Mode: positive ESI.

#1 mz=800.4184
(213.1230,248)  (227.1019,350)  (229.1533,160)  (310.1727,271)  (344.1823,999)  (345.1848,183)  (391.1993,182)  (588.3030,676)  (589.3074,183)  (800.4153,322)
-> Unknown. RT 4.1 min.

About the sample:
Source given for the study: Homo sapiens
Acquired on: maXis
Preparation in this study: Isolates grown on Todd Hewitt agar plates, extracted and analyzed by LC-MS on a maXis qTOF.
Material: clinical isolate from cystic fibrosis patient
Medium: Todd Hewitt agar
Data set: CF Strains Todd Hewitt Agar
Keywords: Cystic fibrosis, bacterial isolates
